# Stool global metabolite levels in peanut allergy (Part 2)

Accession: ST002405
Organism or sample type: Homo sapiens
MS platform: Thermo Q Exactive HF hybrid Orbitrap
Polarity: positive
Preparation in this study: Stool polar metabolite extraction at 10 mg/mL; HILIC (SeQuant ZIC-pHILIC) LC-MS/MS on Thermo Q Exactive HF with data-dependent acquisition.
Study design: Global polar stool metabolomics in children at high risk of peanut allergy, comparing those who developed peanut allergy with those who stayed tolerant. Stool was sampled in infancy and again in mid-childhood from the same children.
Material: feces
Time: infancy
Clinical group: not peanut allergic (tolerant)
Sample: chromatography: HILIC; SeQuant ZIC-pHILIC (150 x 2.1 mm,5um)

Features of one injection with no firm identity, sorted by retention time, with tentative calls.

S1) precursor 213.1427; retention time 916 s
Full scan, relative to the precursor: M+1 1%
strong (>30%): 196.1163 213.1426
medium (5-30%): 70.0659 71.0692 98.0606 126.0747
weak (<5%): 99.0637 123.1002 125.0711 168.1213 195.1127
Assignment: Composition C10H18N3O2+; not identified further. The selected precursor is its M+1 isotope peak.

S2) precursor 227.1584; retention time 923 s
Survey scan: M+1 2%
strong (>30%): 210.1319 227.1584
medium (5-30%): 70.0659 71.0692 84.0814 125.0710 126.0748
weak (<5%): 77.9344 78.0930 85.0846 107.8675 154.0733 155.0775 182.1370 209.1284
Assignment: Composition C11H20N3O2+; not identified further. The selected precursor is its M+1 isotope peak.

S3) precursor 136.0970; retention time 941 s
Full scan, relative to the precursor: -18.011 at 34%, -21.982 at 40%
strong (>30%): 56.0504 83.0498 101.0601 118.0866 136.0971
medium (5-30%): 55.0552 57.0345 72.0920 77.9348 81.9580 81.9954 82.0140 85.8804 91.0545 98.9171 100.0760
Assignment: Losses from the precursor: H2O to 118.0866, H2O + NH3 to 101.0601, 2 H2O to 100.0760. Low-mass fragments fit 118.0866 C5H12NO2+. No formula scored well. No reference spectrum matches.

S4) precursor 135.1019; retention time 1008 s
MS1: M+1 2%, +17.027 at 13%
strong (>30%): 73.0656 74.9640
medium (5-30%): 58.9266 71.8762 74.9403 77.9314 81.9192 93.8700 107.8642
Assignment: Ion C6H15O3+, likely [M+H]+ of C6H14O3; structure open. Some main peaks are unassigned, so the spectrum may be mixed.

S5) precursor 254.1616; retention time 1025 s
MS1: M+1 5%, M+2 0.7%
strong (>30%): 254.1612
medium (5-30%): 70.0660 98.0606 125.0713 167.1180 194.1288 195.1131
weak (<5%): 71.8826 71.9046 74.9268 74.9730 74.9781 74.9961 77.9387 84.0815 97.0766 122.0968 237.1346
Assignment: [M+H]+ of C11H19N5O2; a weak lead is Verpacamide A, NC(N)=NCCCC1NC(=O)C2CCCN2C1=O or something close to it. Likely class: Carboxylic acids and derivatives. (p = 0.65).
Structure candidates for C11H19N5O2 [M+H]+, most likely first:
Verpacamide A, NC(N)=NCCCC1NC(=O)C2CCCN2C1=O (0.65)
none of these (0.35)
Peak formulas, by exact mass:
m/z 70.0660 C4H8N+ (C7H12N4O2 lost)
m/z 84.0815 C5H10N+ (C6H10N4O2 lost)
m/z 97.0766 C5H9N2+ (C6H11N3O2 lost)
m/z 98.0606 C5H8NO+ (C6H12N4O lost)
m/z 122.0968 C8H12N+ (C3H8N4O2 lost)
m/z 125.0713 C6H9N2O+ (C5H11N3O lost)
m/z 167.1180 C9H15N2O+ (C2H5N3O lost)
m/z 194.1288 C10H16N3O+ (CH4N2O lost)
m/z 195.1131 C10H15N2O2+ (CH5N3 lost)
m/z 237.1346 C11H17N4O2+ (NH3 lost)
m/z 254.1612 precursor

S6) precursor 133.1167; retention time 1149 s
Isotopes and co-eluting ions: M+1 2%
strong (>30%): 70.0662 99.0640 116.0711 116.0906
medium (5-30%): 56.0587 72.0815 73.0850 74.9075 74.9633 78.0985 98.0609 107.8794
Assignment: Composition C5H14N3O+; not identified further. The selected precursor is its M+1 isotope peak.

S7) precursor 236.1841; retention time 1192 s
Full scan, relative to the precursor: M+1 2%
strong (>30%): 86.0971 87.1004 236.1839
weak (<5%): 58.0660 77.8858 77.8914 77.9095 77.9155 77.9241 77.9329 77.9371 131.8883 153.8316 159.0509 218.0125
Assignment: Ion C14H23N2O+, likely [M+H]+ of C14H22N2O; structure open. The selected precursor is its M+1 isotope peak. (p = 0.92)
